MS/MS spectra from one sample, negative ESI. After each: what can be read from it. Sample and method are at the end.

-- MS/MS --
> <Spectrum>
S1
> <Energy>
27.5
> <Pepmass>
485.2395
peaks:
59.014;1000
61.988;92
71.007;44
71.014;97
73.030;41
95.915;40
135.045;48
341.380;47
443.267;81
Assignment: Best ion formula, uncertain: C24H37O10-. (p = 0.53).
Annotated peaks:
- 59.014 C2H3O2-
- 71.014 C3H3O2-
- 73.030 C3H5O2-
- 135.045 C8H7O2-

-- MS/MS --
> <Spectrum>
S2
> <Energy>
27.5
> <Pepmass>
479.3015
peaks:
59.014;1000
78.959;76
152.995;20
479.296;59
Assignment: C27H43O7-; most likely C27H44O7 as [M-H]-. No structure assigned. (p = 0.72).
Annotated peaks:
- 59.014 C2H3O2-

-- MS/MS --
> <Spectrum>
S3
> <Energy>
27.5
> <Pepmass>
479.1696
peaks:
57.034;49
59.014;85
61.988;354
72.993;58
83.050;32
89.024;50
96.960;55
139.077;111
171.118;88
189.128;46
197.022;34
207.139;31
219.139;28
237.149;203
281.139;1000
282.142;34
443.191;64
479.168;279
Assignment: By mass alone: 171.118 C13H15-, 72.993 C2HO3-, 59.014 C2H3O2-.

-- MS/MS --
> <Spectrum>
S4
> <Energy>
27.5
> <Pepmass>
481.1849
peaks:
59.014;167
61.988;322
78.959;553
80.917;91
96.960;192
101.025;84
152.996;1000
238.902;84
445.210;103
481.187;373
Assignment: By mass alone: 101.025 C4H5O3-, 59.014 C2H3O2-.

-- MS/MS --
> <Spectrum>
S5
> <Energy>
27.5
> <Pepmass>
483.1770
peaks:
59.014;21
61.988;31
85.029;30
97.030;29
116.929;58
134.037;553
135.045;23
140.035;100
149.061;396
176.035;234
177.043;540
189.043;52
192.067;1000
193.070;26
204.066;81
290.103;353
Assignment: Best ion formula, uncertain: C25H27N2O8-. (p = 0.59).
Annotated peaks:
- 134.037 C8H6O2-•
- 140.035 C6H6NO3-
- 149.061 C9H9O2-
- 176.035 C9H6NO3-
- 177.043 C9H7NO3-•
- 192.067 C10H10NO3-
- 204.066 C11H10NO3-
- 290.103 C15H16NO5-

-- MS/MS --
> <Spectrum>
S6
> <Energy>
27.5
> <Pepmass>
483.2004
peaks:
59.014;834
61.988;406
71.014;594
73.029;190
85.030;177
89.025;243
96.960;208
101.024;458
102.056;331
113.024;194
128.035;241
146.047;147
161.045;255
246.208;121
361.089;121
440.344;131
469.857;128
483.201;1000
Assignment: By mass alone: 146.047 C6H4N5-, 128.035 C5H6NO3-, 113.024 C5H5O3-, 102.056 C4H8NO2-, 101.024 C4H5O3-, 89.025 C3H5O3-, 85.030 C4H5O2-, 73.029 C3H5O2-, 71.014 C3H3O2-, 59.014 C2H3O2-. Often a marker: 113.024 (hexuronic acid or hexose fragment), 89.025 (lactate); isomers are possible.

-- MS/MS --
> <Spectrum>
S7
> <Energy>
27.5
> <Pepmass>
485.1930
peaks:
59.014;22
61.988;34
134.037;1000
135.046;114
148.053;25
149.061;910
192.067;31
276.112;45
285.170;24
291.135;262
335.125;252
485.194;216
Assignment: Best ion formula, uncertain: C25H29N2O8-. (p = 0.85).
Annotated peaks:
- 134.037 C8H6O2-•
- 135.046 C8H7O2-
- 149.061 C9H9O2-
- 291.135 C15H19N2O4-
- 335.125 C16H19N2O6-
- 485.194 C25H29N2O8- precursor

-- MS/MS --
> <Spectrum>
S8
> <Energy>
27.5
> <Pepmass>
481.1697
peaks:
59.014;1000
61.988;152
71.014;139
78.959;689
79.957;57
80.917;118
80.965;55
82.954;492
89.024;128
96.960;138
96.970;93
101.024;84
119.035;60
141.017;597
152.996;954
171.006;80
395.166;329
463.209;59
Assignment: By mass alone: 119.035 C4H7O4-, 101.024 C4H5O3-, 89.024 C3H5O3-, 71.014 C3H3O2-, 59.014 C2H3O2-.

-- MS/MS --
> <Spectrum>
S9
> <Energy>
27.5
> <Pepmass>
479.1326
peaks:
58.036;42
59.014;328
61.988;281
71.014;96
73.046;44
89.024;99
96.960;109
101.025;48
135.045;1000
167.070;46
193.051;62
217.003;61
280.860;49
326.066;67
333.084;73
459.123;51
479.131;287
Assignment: By mass alone: 89.024 C3H5O3-, 71.014 C3H3O2-, 59.014 C2H3O2-.

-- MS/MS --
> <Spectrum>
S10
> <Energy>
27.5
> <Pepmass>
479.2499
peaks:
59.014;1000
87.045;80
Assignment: Best ion formula, uncertain: C22H39O11-. (p = 0.67).
Annotated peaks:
- 59.014 C2H3O2-
- 87.045 C4H7O2-

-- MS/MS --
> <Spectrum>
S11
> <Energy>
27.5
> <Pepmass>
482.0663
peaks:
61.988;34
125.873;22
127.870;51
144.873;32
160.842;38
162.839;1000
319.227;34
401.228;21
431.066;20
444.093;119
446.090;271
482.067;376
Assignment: Reads as inorganic or metal-containing ion. (p = 0.80).

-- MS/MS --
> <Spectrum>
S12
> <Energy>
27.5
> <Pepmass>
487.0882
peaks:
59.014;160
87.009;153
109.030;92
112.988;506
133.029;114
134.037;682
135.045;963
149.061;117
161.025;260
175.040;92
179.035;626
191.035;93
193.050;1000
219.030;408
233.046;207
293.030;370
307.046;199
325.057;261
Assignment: [M-H]- of C23H20O12; a weak lead is COc1cc(C=CC(=O)OC(C(=O)O)C(OC(=O)C=Cc2ccc(O)c(O)c2)C(=O)O)ccc1O or something close to it. Class: Carboxylic acids and derivatives. (p = 0.52).
Annotated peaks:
- 59.014 C2H3O2-
- 87.009 C3H3O3-
- 109.030 C6H5O2-
- 112.988 C4HO4-
- 133.029 C8H5O2-
- 134.037 C8H6O2-•
- 135.045 C8H7O2-
- 149.061 C9H9O2-
- 161.025 C9H5O3-
- 175.040 C10H7O3-
- 179.035 C9H7O4-
- 191.035 C10H7O4-
- 193.050 C10H9O4-
- 219.030 C11H7O5-
- 233.046 C12H9O5-
- 293.030 C13H9O8-
- 307.046 C14H11O8-
- 325.057 C14H13O9-
Chance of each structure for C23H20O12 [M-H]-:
- COc1cc(C=CC(=O)OC(C(=O)O)C(OC(=O)C=Cc2ccc(O)c(O)c2)C(=O)O)ccc1O: 41%
- something else: 59%

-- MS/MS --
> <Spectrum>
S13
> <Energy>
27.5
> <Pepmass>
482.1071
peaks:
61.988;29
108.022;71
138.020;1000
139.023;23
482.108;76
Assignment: Ranked ion formulas (unconfirmed): C28H20NO5S- (score 0.34, explains 94%).

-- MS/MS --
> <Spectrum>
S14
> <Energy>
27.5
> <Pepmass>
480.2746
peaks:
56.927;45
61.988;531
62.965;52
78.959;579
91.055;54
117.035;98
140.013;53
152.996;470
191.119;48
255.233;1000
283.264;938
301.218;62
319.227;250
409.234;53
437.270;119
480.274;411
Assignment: Best ion formula, uncertain: C22H43NO8P-. (p = 0.78).
Annotated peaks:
- 78.959 O3P-
- 91.055 C7H7-
- 117.035 C8H5O-
- 140.013 C2H7NO4P-
- 152.996 C3H6O5P-
- 255.233 C16H31O2-
- 283.264 C18H35O2-
- 301.218 C20H29O2-
- 480.274 C22H43NO8P- precursor

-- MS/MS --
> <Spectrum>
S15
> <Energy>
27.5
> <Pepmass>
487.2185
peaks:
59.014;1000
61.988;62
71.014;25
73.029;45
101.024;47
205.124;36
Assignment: Best ion formula, uncertain: C23H35O11-. (p = 0.83).
Annotated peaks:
- 59.014 C2H3O2-
- 73.029 C3H5O2-
- 101.024 C4H5O3-

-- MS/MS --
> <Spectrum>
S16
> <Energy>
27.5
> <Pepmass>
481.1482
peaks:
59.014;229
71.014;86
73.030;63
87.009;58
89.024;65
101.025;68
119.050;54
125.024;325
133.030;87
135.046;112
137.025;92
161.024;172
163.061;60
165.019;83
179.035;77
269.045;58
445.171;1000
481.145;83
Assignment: Best ion formula, uncertain: C20H30ClO11-. (p = 0.59).
Annotated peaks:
- 59.014 C2H3O2-
- 71.014 C3H3O2-
- 73.030 C3H5O2-
- 87.009 C3H3O3-
- 89.024 C3H5O3-
- 101.025 C4H5O3-
- 119.050 C8H7O-
- 125.024 C6H5O3-
- 133.030 C8H5O2-
- 135.046 C8H7O2-
- 137.025 C7H5O3-
- 161.024 C9H5O3-
- 163.061 C6H11O5-
- 165.019 C8H5O4-
- 179.035 C9H7O4-
- 445.171 C20H29O11- (HCl lost)
- 481.145 C20H30ClO11- precursor
Chance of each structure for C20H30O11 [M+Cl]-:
- crosatoside B, CC1OC(OC2C(OCCc3ccc(O)cc3)OC(CO)C(O)C2O)C(O)C(O)C1O: 10%
- something else: 90%

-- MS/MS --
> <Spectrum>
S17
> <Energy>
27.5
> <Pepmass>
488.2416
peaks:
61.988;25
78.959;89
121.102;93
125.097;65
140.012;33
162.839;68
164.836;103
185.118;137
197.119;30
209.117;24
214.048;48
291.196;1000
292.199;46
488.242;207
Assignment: By mass alone: 125.097 C8H13O-, 121.102 C9H13-.

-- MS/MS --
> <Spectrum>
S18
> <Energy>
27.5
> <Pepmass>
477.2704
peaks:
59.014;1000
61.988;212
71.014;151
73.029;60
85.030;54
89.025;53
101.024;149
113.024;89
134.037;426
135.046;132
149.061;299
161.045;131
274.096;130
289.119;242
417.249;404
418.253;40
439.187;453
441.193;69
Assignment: Best ion formula, uncertain: C23H41O10-. (p = 0.81).
Annotated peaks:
- 59.014 C2H3O2-
- 71.014 C3H3O2-
- 73.029 C3H5O2-
- 85.030 C4H5O2-
- 89.025 C3H5O3-
- 101.024 C4H5O3-
- 113.024 C5H5O3-
- 134.037 C8H6O2-•
- 135.046 C8H7O2-
- 149.061 C9H9O2-
- 161.045 C6H9O5-
- 417.249 C21H37O8- (C2H4O2 lost)

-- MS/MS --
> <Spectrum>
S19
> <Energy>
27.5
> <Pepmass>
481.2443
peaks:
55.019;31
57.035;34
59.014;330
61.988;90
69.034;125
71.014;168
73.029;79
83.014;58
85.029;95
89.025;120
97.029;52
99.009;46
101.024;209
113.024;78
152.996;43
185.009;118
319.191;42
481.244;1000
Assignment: Best ion formula, uncertain: C25H37O9-. (p = 0.81).
Annotated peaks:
- 55.019 C3H3O-
- 57.035 C3H5O-
- 59.014 C2H3O2-
- 69.034 C4H5O-
- 71.014 C3H3O2-
- 73.029 C3H5O2-
- 83.014 C4H3O2-
- 85.029 C4H5O2-
- 89.025 C3H5O3-
- 97.029 C5H5O2-
- 99.009 C4H3O3-
- 101.024 C4H5O3-
- 113.024 C5H5O3-
- 185.009 C7H5O6-
- 481.244 C25H37O9- precursor

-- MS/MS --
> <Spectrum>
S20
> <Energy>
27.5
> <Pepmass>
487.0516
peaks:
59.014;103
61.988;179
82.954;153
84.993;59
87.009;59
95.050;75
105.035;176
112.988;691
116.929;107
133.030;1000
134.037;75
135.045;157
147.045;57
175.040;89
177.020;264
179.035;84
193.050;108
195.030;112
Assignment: By mass alone: 95.050 C6H7O-, 87.009 C3H3O3-, 59.014 C2H3O2-.

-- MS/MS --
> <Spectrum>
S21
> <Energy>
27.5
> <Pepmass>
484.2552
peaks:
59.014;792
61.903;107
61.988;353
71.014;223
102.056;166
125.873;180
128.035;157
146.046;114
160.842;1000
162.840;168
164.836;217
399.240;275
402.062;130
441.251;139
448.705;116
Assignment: Best ion formula, uncertain: C24H38NO9-. (p = 0.79).
Annotated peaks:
- 59.014 C2H3O2-
- 71.014 C3H3O2-
- 102.056 C4H8NO2-
- 128.035 C5H6NO3-
- 146.046 C5H8NO4-
- 399.240 C21H35O7- (C3H3NO2 lost)
- 441.251 C23H37O8- (HNCO lost)

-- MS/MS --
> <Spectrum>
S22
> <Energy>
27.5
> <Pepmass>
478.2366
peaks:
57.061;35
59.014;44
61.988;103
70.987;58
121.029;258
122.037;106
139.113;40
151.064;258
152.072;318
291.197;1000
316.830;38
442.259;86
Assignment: Ranked ion formulas (unconfirmed): C25H37NO6P- (score 0.79, explains 80%). Assuming C25H37NO6P-: fragment formulas: 291.197 C18H27O3-, 152.072 C8H10NO2-, 139.113 C9H15O-, 121.029 C7H5O2-, 59.014 C2H3O2-.

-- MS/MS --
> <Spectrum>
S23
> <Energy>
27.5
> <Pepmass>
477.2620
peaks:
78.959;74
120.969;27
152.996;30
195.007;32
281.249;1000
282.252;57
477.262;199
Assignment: C23H42O8P-; most likely C23H43O8P as [M-H]-. No structure assigned. Class: Glycerophospholipids. (p = 0.99).
Annotated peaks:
- 78.959 O3P-
- 281.249 C18H33O2-
- 477.262 C23H42O8P- precursor

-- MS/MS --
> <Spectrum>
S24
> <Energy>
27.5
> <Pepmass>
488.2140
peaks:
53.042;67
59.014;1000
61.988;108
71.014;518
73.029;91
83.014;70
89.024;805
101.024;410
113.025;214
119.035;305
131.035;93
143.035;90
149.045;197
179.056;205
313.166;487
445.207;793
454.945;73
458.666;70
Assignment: By mass alone: 143.035 C6H7O4-, 131.035 C5H7O4-, 113.025 C5H5O3-, 101.024 C4H5O3-, 89.024 C3H5O3-, 83.014 C4H3O2-, 73.029 C3H5O2-, 71.014 C3H3O2-, 59.014 C2H3O2-. Often a marker: 113.025 (hexuronic acid or hexose fragment), 89.024 (lactate); isomers are possible.

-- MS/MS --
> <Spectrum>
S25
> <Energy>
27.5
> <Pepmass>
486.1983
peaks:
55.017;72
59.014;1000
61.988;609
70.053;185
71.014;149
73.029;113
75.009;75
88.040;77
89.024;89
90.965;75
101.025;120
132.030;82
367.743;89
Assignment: Best ion formula, uncertain: C22H32NO11-. (p = 0.82).
Annotated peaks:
- 59.014 C2H3O2-
- 71.014 C3H3O2-
- 73.029 C3H5O2-
- 75.009 C2H3O3-
- 88.040 C3H6NO2-
- 89.024 C3H5O3-
- 101.025 C4H5O3-
- 132.030 C4H6NO4-

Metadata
Study organism: Sagittaria trifolia
Mass spectrometer: Q Exactive
Dataset: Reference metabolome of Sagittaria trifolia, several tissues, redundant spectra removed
